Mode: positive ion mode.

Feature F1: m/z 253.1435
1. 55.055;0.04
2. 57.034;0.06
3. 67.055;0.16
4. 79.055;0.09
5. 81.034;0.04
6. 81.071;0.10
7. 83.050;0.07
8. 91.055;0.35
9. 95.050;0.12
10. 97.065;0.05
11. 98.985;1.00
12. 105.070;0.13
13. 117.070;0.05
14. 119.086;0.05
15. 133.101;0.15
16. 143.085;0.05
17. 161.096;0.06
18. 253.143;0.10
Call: Ion formula C14H21O4+; adduct and structure open. Collision energy 27.5.

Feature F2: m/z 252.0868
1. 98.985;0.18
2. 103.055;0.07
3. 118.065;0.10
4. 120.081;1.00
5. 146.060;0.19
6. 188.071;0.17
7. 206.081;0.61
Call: Likely n-carboxyacetyl-d-phenylalanine, O=C(O)CC(=O)NC(Cc1ccccc1)C(=O)O (C12H13NO5, [M+H]+). Likely class: Carboxylic acids and derivatives. (p = 0.75). Collision energy 27.5.
Peaks:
103.055 = C8H7+
118.065 = C8H8N+
120.081 = C8H10N+ phenylalanine immonium
146.060 = C9H8NO+
188.071 = C11H10NO2+
206.081 = C11H12NO3+
Possible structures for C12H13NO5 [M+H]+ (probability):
n-carboxyacetyl-d-phenylalanine, O=C(O)CC(=O)NC(Cc1ccccc1)C(=O)O: 0.75
other: 0.25

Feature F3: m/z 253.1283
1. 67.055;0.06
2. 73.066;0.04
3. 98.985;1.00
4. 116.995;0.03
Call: Ion formula probably C10H21O7+. The call may need more than this one scan. Some main peaks are unassigned, so the spectrum may be mixed. Collision energy 27.5.

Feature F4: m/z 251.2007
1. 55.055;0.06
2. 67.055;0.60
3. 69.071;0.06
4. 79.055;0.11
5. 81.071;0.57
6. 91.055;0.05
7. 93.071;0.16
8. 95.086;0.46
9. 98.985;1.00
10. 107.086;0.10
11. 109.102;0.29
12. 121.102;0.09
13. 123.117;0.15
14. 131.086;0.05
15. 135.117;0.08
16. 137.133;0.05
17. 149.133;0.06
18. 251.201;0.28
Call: Ion formula C16H27O2+; adduct and structure open. (p = 1.00). Collision energy 27.5.
Peaks:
55.055 = C4H7+
67.055 = C5H7+
69.071 = C5H9+
79.055 = C6H7+
81.071 = C6H9+
91.055 = C7H7+
93.071 = C7H9+
95.086 = C7H11+
107.086 = C8H11+
109.102 = C8H13+
121.102 = C9H13+
123.117 = C9H15+
131.086 = C10H11+
135.117 = C10H15+
137.133 = C10H17+
149.133 = C11H17+
251.201 = C16H27O2+ (precursor)

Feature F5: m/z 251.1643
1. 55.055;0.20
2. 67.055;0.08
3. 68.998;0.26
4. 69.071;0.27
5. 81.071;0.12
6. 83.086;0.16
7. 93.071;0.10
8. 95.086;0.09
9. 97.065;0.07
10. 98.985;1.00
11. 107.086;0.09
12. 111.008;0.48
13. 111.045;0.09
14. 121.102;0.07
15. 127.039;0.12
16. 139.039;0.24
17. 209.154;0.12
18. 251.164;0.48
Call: Ion formula C15H23O3+; adduct and structure open. (p = 1.00). Collision energy 27.5.
Peaks:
55.055 = C4H7+
67.055 = C5H7+
68.998 = C3HO2+
69.071 = C5H9+
81.071 = C6H9+
83.086 = C6H11+
93.071 = C7H9+
95.086 = C7H11+
97.065 = C6H9O+
107.086 = C8H11+
111.008 = C5H3O3+
111.045 = C6H7O2+
121.102 = C9H13+
127.039 = C6H7O3+
139.039 = C7H7O3+
209.154 = C13H21O2+
251.164 = C15H23O3+ (precursor)

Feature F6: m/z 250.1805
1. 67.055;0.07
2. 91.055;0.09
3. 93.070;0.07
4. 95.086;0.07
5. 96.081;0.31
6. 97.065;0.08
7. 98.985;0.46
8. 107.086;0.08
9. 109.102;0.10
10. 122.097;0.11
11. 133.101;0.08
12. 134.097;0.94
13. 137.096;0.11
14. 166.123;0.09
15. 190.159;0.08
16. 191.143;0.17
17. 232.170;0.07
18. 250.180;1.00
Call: Ion C15H24NO2+, likely [M+H]+ of C15H23NO2; structure open. (p = 0.80). Collision energy 27.5.
Peaks:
67.055 = C5H7+
91.055 = C7H7+
93.070 = C7H9+
95.086 = C7H11+
96.081 = C6H10N+
97.065 = C6H9O+
107.086 = C8H11+
109.102 = C8H13+
122.097 = C8H12N+
133.101 = C10H13+
134.097 = C9H12N+
137.096 = C9H13O+
166.123 = C10H16NO+
190.159 = C13H20N+
191.143 = C13H19O+
232.170 = C15H22NO+
250.180 = C15H24NO2+ (precursor)

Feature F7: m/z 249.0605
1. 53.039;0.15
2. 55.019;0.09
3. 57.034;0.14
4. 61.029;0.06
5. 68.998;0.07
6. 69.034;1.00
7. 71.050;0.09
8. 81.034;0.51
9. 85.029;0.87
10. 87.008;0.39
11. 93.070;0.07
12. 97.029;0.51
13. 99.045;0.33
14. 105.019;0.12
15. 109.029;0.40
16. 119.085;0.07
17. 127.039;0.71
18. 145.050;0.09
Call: Tentatively O=C(O)CC(=O)OCC1OC(O)C(O)C(O)C1O or a related isomer (C9H14O9, [M+H-H2O]+). (p = 0.53). Collision energy 27.5.
Peaks:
53.039 = C4H5+
55.019 = C3H3O+
57.034 = C3H5O+
61.029 = C2H5O2+
68.998 = C3HO2+
69.034 = C4H5O+
71.050 = C4H7O+
81.034 = C5H5O+
85.029 = C4H5O2+
87.008 = C3H3O3+
93.070 = C7H9+
97.029 = C5H5O2+
99.045 = C5H7O2+
105.019 = C3H5O4+
109.029 = C6H5O2+
127.039 = C6H7O3+
145.050 = C6H9O4+
Possible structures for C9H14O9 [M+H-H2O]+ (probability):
O=C(O)CC(=O)OCC1OC(O)C(O)C(O)C1O: 0.53
O=CC(O)C(O)C(O)C(O)COC(=O)CC(=O)O: 0.04
other: 0.43

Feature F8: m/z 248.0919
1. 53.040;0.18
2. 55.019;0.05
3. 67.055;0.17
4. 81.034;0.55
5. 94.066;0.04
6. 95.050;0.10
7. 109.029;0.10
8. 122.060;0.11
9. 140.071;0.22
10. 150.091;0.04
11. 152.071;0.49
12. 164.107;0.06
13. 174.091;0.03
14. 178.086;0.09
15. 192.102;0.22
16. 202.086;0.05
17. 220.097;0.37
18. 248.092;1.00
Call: Ion C13H14NO4+, likely [M+H]+ of C13H13NO4; structure open. (p = 0.85). Collision energy 27.5.
Peaks:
53.040 = C4H5+
55.019 = C3H3O+
67.055 = C5H7+
81.034 = C5H5O+
94.066 = C6H8N+
95.050 = C6H7O+
109.029 = C6H5O2+
122.060 = C7H8NO+
140.071 = C7H10NO2+
150.091 = C9H12NO+
152.071 = C8H10NO2+
164.107 = C10H14NO+
178.086 = C10H12NO2+
192.102 = C11H14NO2+
202.086 = C12H12NO2+
220.097 = C12H14NO3+
248.092 = C13H14NO4+ (precursor)

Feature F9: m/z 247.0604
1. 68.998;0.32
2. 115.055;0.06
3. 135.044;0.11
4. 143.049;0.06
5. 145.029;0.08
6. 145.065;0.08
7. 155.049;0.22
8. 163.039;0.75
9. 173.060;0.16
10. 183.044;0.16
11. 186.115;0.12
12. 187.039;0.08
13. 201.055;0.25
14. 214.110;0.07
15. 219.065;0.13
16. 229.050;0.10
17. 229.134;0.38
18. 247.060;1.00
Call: [M+H]+ of C13H10O5; probably hispidin, O=c1cc(O)cc(C=Cc2ccc(O)c(O)c2)o1 or a near isomer. (p = 0.85). Collision energy 27.5.
Peaks:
68.998 = C3HO2+
115.055 = C9H7+
135.044 = C8H7O2+
143.049 = C10H7O+
145.029 = C9H5O2+
145.065 = C10H9O+
155.049 = C11H7O+
163.039 = C9H7O3+
173.060 = C11H9O2+
183.044 = C12H7O2+
187.039 = C11H7O3+
201.055 = C12H9O3+
219.065 = C12H11O4+
229.050 = C13H9O4+
247.060 = C13H11O5+ (precursor)
Possible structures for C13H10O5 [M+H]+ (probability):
hispidin, O=c1cc(O)cc(C=Cc2ccc(O)c(O)c2)o1: 0.22
2-[(E)-2-(3,5-dihydroxyphenyl)ethenyl]-5-hydroxypyran-4-one, O=c1cc(C=Cc2cc(O)cc(O)c2)occ1O: 0.03
other: 0.75

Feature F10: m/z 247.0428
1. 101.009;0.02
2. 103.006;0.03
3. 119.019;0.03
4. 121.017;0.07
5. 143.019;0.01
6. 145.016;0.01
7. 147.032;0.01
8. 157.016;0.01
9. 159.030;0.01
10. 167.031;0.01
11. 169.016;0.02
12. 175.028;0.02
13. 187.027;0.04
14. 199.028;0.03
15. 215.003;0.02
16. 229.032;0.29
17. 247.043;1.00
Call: Formula candidates: C7H12NaO8+, score 0.21. Losses from the precursor: H2O to 229.032. Collision energy 27.5.

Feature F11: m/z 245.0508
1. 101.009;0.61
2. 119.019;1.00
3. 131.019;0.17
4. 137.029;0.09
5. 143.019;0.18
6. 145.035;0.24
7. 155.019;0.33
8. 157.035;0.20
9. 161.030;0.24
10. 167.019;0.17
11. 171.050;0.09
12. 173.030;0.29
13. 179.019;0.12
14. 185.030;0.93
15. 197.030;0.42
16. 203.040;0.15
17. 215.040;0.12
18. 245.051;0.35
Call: Losses from the precursor: CH2O to 215.040, C2H2O to 203.040, C2H4O2 to 185.030. Collision energy 27.5.

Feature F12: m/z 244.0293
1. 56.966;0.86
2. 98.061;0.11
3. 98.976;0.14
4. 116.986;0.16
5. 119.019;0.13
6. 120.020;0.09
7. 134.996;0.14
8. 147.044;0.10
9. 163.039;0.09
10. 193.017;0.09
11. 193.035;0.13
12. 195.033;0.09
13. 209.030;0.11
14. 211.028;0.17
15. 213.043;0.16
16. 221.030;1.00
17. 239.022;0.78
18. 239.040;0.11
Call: Low-mass fragments fit 98.061 C5H8NO+. Collision energy 27.5.

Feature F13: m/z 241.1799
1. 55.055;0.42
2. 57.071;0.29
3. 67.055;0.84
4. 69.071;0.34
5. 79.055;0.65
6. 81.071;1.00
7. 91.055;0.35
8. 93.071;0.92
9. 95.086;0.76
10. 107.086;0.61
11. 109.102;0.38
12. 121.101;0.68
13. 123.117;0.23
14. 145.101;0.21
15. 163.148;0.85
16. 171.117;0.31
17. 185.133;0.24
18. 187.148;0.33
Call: Ion formula probably C14H25O3+. The call may need more than this one scan. (p = 0.76). Collision energy 27.5.
Peaks:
55.055 = C4H7+
57.071 = C4H9+
67.055 = C5H7+
69.071 = C5H9+
79.055 = C6H7+
81.071 = C6H9+
91.055 = C7H7+
93.071 = C7H9+
95.086 = C7H11+
107.086 = C8H11+
109.102 = C8H13+
121.101 = C9H13+
123.117 = C9H15+
145.101 = C11H13+
163.148 = C12H19+
171.117 = C13H15+
187.148 = C14H19+

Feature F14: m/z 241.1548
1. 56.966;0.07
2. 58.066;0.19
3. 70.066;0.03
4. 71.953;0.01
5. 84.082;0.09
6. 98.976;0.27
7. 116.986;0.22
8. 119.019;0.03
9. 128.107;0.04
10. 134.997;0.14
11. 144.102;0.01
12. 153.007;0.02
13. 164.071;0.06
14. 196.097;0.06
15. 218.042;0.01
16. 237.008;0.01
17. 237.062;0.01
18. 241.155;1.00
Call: Ion formula probably C12H21N2O3+. The call may need more than this one scan. Collision energy 27.5.

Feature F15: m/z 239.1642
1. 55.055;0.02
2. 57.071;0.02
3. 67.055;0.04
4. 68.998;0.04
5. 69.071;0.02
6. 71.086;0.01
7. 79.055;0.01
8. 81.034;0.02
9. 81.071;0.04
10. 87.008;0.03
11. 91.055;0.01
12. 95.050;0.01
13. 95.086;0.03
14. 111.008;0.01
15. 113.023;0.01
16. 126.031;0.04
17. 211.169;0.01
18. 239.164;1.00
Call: Tentatively 4-hydroxy-6-nonylpyran-2-one, CCCCCCCCCc1cc(O)cc(=O)o1 or a related isomer (C14H22O3, [M+H]+). Likely class: Pyrans. (p = 0.51). Collision energy 27.5.
Peaks:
55.055 = C4H7+
57.071 = C4H9+
67.055 = C5H7+
68.998 = C3HO2+
69.071 = C5H9+
71.086 = C5H11+
79.055 = C6H7+
81.034 = C5H5O+
81.071 = C6H9+
87.008 = C3H3O3+
91.055 = C7H7+
95.050 = C6H7O+
95.086 = C7H11+
111.008 = C5H3O3+
113.023 = C5H5O3+
126.031 = C6H6O3+•
211.169 = C13H23O2+
239.164 = C14H23O3+ (precursor)
Possible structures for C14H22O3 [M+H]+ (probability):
4-hydroxy-6-nonylpyran-2-one, CCCCCCCCCc1cc(O)cc(=O)o1: 0.20
other: 0.80

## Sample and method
Study organism: Nephrolepis auriculata
MS platform: Q Exactive
Data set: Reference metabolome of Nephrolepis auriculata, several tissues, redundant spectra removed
